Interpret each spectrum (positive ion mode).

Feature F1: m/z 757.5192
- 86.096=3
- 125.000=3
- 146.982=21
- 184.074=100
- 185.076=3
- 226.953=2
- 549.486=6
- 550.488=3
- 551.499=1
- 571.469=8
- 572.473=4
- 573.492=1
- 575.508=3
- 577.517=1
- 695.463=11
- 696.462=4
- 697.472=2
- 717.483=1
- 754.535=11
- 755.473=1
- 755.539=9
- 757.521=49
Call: A weak lead: PS O-34:5, C40H70NO9P, [M+NH4]+. A better scan would help confirm this. Confidence 0.64. Elutes at 563 s.

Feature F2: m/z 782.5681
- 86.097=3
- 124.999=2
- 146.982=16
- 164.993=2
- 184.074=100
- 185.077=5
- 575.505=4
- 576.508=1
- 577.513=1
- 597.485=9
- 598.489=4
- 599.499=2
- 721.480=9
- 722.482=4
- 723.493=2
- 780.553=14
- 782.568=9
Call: Ion formula probably C44H81NO8P+. Confidence 0.70. Elutes at 577 s.

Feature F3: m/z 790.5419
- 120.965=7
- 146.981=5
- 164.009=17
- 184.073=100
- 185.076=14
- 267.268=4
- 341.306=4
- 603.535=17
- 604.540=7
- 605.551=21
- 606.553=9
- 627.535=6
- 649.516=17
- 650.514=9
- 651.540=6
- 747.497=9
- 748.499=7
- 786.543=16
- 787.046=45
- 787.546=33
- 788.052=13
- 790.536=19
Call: Ion formula probably C45H77NO8P+. A better scan would help confirm this. Elutes at 577 s.

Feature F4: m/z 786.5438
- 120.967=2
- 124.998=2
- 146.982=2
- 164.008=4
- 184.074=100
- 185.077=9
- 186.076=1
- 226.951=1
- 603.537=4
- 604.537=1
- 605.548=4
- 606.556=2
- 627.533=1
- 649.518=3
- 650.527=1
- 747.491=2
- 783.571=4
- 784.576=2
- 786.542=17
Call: Ion formula probably C46H77NO7P+. Another ion of the same compound would help confirm this. Confidence 0.76. Elutes at 578 s.

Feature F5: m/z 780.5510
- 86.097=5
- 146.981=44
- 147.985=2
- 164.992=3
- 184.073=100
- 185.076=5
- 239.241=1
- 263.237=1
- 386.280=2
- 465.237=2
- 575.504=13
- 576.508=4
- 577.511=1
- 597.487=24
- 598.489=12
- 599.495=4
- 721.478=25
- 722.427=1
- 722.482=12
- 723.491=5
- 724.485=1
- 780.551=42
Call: Neutral losses: C3H9N to 721.478. Ion formula probably C42H80NNaO8P+. Confidence 0.62. Elutes at 580 s.

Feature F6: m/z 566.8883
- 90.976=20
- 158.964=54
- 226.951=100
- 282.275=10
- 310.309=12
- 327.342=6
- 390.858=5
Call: Likely salt cluster ion: C8O8F12Na5+. Confidence 0.82. Elutes at 584 s.

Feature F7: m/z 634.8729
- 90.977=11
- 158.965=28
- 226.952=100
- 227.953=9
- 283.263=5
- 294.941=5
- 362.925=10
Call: Reads as inorganic or metal-containing ion. Confidence 0.80. Elutes at 589 s.

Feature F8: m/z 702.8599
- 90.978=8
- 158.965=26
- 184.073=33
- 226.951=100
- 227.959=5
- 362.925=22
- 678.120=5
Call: Likely salt cluster ion: C7H14O21P2Na9+. A better scan would help confirm this. Confidence 0.80. Elutes at 597 s.

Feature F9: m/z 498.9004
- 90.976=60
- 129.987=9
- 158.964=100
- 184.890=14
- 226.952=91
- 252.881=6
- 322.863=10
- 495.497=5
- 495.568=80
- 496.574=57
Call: Reads as inorganic or metal-containing ion. Confidence 0.80. Elutes at 598 s.

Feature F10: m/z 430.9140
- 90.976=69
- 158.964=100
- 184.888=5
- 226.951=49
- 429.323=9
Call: Reads as inorganic or metal-containing ion. Confidence 0.80. Elutes at 600 s.

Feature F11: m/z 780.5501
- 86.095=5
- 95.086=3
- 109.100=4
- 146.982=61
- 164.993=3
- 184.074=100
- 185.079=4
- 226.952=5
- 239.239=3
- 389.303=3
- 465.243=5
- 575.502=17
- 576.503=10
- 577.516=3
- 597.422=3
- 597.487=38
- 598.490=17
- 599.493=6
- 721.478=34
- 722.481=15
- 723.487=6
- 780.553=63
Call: Neutral losses: C3H9N to 721.478. Ion formula probably C42H80NNaO8P+. Likely class: Glycerophospholipids. Confidence 0.62. Elutes at 603 s.

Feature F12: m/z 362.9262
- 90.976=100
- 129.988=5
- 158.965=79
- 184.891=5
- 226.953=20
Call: Reads as inorganic or metal-containing ion. Confidence 0.80. Elutes at 613 s.

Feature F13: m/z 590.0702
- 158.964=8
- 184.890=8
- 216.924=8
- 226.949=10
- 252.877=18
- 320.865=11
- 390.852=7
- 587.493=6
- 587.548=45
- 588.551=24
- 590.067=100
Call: Reads as inorganic or metal-containing ion. Confidence 0.80. Elutes at 613 s.

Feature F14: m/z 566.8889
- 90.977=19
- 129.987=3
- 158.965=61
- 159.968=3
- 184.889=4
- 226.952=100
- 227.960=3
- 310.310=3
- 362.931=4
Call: Reads as inorganic or metal-containing ion. Confidence 0.80. Elutes at 615 s.

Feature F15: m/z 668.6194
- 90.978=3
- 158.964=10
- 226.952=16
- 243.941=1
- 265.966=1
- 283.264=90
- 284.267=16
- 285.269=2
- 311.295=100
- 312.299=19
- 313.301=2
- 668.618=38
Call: Ion formula probably C41H82NO5+. Elutes at 619 s.

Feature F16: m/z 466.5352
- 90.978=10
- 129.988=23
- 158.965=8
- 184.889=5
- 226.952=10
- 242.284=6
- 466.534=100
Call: Reads as inorganic or metal-containing ion. Confidence 0.80. Elutes at 619 s.

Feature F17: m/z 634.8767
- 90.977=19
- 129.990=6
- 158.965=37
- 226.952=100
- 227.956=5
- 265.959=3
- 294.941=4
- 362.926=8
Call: Reads as inorganic or metal-containing ion. Confidence 0.80. Elutes at 620 s.

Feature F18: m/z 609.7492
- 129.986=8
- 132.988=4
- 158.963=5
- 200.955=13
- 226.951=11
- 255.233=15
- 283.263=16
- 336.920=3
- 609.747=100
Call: Reads as inorganic or metal-containing ion. A better scan would help confirm this. Confidence 0.78. Elutes at 627 s.

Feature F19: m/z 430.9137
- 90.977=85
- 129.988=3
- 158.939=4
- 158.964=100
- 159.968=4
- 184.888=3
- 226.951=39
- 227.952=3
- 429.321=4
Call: Reads as inorganic or metal-containing ion. Confidence 0.80. Elutes at 632 s.

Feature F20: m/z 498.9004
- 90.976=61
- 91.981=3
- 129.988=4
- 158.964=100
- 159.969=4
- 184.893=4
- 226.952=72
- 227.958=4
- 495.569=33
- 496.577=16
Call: Likely salt cluster ion: C7H3O10F6Na6+. Confidence 0.96. Elutes at 634 s.

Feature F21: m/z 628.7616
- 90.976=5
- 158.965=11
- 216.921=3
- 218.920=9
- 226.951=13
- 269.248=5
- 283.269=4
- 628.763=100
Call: Reads as inorganic or metal-containing ion. Confidence 0.80. Elutes at 641 s.

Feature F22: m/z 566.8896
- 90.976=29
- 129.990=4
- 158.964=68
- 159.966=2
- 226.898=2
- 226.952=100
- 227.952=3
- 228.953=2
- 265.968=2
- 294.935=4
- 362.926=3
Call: Reads as inorganic or metal-containing ion. Confidence 0.80. Elutes at 644 s.

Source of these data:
Organism or sample type: Mus musculus
Mass spectrometer: impact
Preparation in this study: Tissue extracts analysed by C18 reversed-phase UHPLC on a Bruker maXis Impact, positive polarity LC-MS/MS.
Treatment: GBS colonization
Material: vagina
Method: C18 RP-UHPLC positive maXis Impact
Keywords: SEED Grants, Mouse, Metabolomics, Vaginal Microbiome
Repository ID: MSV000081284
